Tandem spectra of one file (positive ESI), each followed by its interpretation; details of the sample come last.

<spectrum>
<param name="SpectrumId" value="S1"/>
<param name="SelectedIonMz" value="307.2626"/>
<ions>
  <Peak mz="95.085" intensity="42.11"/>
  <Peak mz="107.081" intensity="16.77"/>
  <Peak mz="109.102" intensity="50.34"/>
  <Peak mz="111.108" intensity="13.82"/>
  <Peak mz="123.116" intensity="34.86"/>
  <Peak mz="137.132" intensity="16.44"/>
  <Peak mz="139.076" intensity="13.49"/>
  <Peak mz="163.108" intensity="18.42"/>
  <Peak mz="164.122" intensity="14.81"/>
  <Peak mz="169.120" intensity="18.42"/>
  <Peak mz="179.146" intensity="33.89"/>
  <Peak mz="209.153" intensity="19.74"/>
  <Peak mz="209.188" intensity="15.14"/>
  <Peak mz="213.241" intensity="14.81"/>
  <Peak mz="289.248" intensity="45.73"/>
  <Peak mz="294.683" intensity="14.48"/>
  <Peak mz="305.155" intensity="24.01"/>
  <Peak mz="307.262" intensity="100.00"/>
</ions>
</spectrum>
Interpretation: The ion is C20H35O2+. Elutes at 6.1 min.

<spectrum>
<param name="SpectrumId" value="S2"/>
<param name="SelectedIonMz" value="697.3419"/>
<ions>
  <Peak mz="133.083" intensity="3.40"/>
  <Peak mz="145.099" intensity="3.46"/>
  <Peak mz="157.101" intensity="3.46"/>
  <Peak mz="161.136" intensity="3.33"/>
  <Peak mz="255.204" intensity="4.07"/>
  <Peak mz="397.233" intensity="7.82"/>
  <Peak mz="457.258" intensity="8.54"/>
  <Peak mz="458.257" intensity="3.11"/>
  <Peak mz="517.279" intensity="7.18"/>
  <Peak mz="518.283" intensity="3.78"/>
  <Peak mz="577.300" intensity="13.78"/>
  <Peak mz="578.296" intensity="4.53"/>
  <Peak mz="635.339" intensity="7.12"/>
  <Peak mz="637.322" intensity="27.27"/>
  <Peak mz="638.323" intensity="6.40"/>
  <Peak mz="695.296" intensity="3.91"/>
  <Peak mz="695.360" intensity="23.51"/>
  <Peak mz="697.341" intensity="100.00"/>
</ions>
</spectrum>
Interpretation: Best ion formula, uncertain: C33H54NaO14+. This scan alone may not settle the call. (p = 0.80). Elutes at 6.1 min.
Annotated peaks: 697.341 precursor; 637.322 C33H49O12+ (H5NaO2 lost); 635.339 C32H52NaO11+ (CH2O3 lost); 577.300 C31H45O10+; 517.279 C22H45O13+; 457.258 C20H41O11+; 397.233 C23H34NaO4+; 157.101 C12H13+; 145.099 C11H13+

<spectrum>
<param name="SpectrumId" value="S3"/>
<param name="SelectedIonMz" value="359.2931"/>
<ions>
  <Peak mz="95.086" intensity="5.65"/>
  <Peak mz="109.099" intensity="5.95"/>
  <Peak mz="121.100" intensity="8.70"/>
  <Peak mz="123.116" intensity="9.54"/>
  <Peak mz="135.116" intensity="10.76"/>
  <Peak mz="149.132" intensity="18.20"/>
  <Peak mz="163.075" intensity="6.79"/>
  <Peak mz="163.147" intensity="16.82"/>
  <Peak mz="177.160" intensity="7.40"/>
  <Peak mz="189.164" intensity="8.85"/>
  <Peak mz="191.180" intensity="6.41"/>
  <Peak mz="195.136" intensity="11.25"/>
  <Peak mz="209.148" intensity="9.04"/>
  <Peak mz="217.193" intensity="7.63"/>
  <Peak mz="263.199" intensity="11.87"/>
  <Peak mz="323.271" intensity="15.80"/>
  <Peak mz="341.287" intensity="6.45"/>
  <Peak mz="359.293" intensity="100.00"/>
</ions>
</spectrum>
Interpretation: Tentatively Lithocholic acid, CC(CCC(=O)O)C1CCC2C3CCC4CC(O)CCC4(C)C3CCC12C (C24H40O3, [M+H-H2O]+). (p = 0.52). Elutes at 6.1 min.
Annotated peaks: 359.293 precursor; 323.271 C24H35+ (2 H2O lost); 263.199 C17H27O2+ (C7H12 lost); 217.193 C16H25+; 195.136 C12H19O2+; 189.164 C14H21+; 163.147 C12H19+; 163.075 C10H11O2+; 149.132 C11H17+; 135.116 C10H15+; 123.116 C9H15+; 121.100 C9H13+; 109.099 C8H13+; 95.086 C7H11+
Chance of each structure for C24H40O3 [M+H-H2O]+: Lithocholic acid, CC(CCC(=O)O)C1CCC2C3CCC4CC(O)CCC4(C)C3CCC12C 52%; CC(CCC(=O)O)C1CCC2C3CCC4(O)CCCCC4(C)C3CCC12C 4%; CC(CCC(=O)O)C1CCC2C3CCC4CCCC(O)C4(C)C3CCC12C 4%; not listed 40%

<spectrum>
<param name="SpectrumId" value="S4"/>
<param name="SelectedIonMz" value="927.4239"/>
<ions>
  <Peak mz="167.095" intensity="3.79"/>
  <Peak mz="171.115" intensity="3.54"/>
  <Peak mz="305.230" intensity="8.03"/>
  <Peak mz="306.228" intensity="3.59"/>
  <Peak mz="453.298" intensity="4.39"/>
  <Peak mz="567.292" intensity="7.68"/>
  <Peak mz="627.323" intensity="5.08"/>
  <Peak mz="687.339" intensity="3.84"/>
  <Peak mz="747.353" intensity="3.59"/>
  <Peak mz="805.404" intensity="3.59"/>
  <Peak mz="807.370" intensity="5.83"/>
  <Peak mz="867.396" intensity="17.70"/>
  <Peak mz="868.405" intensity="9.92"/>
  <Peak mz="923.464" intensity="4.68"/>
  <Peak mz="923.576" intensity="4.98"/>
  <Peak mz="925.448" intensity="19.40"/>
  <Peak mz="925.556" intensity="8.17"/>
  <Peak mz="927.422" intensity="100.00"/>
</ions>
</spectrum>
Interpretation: Losses from the precursor: C2H4O2 to 867.396, C6H12O6 to 747.353. Formula: undetermined. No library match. Elutes at 6.1 min.

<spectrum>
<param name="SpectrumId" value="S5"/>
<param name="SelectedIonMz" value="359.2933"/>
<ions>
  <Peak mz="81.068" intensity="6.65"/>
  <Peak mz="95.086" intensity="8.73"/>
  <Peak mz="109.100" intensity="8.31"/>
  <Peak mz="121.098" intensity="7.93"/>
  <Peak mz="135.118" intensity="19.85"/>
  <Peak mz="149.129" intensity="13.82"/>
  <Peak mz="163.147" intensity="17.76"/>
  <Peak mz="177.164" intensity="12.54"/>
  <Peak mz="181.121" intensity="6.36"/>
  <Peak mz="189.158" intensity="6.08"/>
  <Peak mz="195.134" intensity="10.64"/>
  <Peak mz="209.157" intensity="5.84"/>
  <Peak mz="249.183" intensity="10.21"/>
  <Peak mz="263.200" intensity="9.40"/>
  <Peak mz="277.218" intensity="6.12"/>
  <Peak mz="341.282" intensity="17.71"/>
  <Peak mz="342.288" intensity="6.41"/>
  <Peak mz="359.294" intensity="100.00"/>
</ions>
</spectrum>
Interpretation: Tentatively Lithocholic acid, CC(CCC(=O)O)C1CCC2C3CCC4CC(O)CCC4(C)C3CCC12C (C24H40O3, [M+H-H2O]+). (p = 0.51). Elutes at 6.1 min.
Annotated peaks: 359.294 precursor; 341.282 C24H37O+ (H2O lost); 263.200 C17H27O2+ (C7H12 lost); 249.183 C16H25O2+; 181.121 C11H17O2+; 177.164 C13H21+; 163.147 C12H19+; 109.100 C8H13+; 95.086 C7H11+; 81.068 C6H9+
Chance of each structure for C24H40O3 [M+H-H2O]+: Lithocholic acid, CC(CCC(=O)O)C1CCC2C3CCC4CC(O)CCC4(C)C3CCC12C 51%; CC(CCC(=O)O)C1CCC2C3CCC4(O)CCCCC4(C)C3CCC12C 4%; CC(CCC(=O)O)C1CCC2C3CCC4CCCC(O)C4(C)C3CCC12C 4%; not listed 41%

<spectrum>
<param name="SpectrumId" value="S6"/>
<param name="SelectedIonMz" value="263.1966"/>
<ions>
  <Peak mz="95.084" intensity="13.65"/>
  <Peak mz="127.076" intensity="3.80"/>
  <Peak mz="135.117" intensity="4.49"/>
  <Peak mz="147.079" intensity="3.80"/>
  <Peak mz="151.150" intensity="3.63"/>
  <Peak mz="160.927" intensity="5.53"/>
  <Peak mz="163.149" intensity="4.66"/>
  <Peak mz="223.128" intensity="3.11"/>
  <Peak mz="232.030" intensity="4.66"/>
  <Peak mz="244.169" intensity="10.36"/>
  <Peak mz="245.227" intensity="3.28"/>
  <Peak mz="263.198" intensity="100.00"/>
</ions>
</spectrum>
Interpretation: Low-mass fragments fit 95.084 C7H11+. Formula: undetermined. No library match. Elutes at 6.1 min.

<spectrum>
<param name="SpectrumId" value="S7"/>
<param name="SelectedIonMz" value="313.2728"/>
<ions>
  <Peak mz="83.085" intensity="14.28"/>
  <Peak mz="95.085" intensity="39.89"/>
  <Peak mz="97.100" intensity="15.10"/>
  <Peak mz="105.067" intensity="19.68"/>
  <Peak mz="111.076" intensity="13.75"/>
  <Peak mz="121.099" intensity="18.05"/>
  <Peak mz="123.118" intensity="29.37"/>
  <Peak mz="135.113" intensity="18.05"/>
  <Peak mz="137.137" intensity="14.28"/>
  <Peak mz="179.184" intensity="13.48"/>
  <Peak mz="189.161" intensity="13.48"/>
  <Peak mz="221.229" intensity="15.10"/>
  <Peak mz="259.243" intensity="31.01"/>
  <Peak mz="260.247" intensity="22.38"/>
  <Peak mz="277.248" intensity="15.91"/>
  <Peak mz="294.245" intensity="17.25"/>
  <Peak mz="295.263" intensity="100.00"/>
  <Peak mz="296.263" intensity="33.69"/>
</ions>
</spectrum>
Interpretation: The ion is C19H37O3+. Elutes at 6.1 min.

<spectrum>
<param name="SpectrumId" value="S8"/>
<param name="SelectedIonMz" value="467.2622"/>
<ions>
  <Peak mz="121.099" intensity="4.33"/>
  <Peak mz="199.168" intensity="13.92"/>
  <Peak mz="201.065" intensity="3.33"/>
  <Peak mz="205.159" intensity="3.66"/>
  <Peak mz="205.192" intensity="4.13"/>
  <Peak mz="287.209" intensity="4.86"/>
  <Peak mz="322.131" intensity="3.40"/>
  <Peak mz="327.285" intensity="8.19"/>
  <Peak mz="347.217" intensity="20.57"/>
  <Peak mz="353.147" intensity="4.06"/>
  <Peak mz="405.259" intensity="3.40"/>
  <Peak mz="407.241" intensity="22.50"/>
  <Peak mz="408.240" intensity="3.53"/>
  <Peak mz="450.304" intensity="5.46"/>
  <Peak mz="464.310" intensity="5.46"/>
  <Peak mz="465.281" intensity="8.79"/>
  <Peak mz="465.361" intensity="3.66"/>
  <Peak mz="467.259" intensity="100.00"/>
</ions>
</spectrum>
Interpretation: Ion C23H40NaO8+, likely [M+Na]+ of C23H40O8; structure open. This scan alone may not settle the call. (p = 0.80). Elutes at 6.1 min.
Annotated peaks: 467.259 precursor; 405.259 C22H38NaO5+ (CH2O3 lost); 327.285 C20H39O3+; 199.168 C12H23O2+

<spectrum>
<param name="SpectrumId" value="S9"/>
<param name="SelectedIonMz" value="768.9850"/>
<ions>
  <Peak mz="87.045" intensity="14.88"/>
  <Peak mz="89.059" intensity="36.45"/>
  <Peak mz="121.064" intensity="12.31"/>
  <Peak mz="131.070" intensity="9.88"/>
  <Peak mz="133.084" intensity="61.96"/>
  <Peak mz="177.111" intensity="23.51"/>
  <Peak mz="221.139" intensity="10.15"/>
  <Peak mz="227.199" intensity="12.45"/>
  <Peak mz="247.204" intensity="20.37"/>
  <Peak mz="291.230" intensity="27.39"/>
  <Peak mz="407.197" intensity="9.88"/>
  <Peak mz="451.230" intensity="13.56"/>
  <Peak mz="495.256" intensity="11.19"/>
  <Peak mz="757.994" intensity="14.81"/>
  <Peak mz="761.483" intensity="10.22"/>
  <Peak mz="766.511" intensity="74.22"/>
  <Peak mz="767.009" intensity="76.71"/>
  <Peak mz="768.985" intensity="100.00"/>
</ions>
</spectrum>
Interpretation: Low-mass fragments fit 89.059 C4H9O2+. Formula: undetermined. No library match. Elutes at 6.2 min.

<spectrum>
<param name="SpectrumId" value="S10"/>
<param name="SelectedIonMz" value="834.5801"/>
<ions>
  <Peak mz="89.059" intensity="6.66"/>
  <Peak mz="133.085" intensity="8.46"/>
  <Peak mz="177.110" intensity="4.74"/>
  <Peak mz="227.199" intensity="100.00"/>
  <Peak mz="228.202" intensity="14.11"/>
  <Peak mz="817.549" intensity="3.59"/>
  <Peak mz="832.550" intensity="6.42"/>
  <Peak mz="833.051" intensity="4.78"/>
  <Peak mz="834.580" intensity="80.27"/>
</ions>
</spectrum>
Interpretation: [M+NH4]+ of C40H80O16; probably CCCCCCCCCCCC(=O)OCCOCCOCCOCCOCCOCCOCCOCCOCCOCCOCCOCCOCCOCCO or a near isomer. (p = 0.76). Elutes at 6.2 min.
Annotated peaks: 834.580 precursor; 227.199 C14H27O2+; 177.110 C8H17O4+; 133.085 C6H13O3+; 89.059 C4H9O2+
Chance of each structure for C40H80O16 [M+NH4]+: CCCCCCCCCCCC(=O)OCCOCCOCCOCCOCCOCCOCCOCCOCCOCCOCCOCCOCCOCCO 76%; not listed 24%

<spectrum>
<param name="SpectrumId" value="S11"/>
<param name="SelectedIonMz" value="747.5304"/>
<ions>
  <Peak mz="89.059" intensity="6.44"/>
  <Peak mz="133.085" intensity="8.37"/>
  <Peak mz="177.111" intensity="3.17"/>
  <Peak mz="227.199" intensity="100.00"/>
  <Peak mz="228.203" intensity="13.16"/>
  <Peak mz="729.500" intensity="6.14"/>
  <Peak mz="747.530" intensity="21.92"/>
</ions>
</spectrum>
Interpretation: [M+NH4]+ of C36H72O14; a weak lead is CCCCCCCCCCCC(=O)OCCOCCOCCOCCOCCOCCOCCOCCOCCOCCOCCOCCO or something close to it. What was isolated is the M+1 isotope of that ion. (p = 0.50). Elutes at 6.2 min.

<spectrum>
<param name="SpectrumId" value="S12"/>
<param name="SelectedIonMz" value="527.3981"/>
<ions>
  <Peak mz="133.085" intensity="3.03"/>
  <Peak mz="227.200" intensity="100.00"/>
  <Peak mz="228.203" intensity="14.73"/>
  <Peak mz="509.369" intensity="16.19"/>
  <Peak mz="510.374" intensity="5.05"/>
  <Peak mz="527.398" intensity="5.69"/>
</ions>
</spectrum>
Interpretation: Best ion formula, uncertain: C26H56NO9+. What was isolated is the M+1 isotope of that ion. (p = 0.57). Elutes at 6.2 min.

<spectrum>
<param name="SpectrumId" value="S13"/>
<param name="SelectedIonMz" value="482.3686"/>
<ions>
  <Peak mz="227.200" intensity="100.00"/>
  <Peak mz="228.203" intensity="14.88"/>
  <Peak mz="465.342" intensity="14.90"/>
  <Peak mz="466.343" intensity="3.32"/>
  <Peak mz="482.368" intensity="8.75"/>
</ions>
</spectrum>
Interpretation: [M+NH4]+ of C24H48O8; probably CCCCCCCCCCCC(=O)OCCOCCOCCOCCOCCOCCO or a near isomer. (p = 0.77). Elutes at 6.3 min.
Annotated peaks: 482.368 precursor; 465.342 C24H49O8+ (NH3 lost); 227.200 C14H27O2+
Chance of each structure for C24H48O8 [M+NH4]+: CCCCCCCCCCCC(=O)OCCOCCOCCOCCOCCOCCO 77%; not listed 23%

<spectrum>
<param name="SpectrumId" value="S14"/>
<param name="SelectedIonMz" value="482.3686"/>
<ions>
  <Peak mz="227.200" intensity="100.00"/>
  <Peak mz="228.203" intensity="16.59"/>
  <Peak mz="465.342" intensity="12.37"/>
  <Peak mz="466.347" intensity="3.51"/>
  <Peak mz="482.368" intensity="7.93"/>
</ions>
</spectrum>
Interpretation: [M+NH4]+ of C24H48O8; probably CCCCCCCCCCCC(=O)OCCOCCOCCOCCOCCOCCO or a near isomer. (p = 0.77). Elutes at 6.3 min.
Annotated peaks: 482.368 precursor; 465.342 C24H49O8+ (NH3 lost); 227.200 C14H27O2+
Chance of each structure for C24H48O8 [M+NH4]+: CCCCCCCCCCCC(=O)OCCOCCOCCOCCOCCOCCO 77%; not listed 23%

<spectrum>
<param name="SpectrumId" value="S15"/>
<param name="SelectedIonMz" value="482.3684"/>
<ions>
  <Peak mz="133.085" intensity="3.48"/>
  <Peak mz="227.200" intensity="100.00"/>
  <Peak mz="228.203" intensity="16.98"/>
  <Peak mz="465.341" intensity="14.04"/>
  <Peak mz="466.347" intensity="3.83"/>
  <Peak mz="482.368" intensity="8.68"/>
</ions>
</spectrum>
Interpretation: [M+NH4]+ of C24H48O8; probably CCCCCCCCCCCC(=O)OCCOCCOCCOCCOCCOCCO or a near isomer. (p = 0.77). Elutes at 6.3 min.
Annotated peaks: 482.368 precursor; 465.341 C24H49O8+ (NH3 lost); 227.200 C14H27O2+
Chance of each structure for C24H48O8 [M+NH4]+: CCCCCCCCCCCC(=O)OCCOCCOCCOCCOCCOCCO 77%; not listed 23%

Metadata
Organism or sample type: Homo sapiens
Acquired on: maXis
Study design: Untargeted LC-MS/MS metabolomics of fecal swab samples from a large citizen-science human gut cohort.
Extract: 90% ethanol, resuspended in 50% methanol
Material: feces
Dataset: AmericanGut3K dataset
Repository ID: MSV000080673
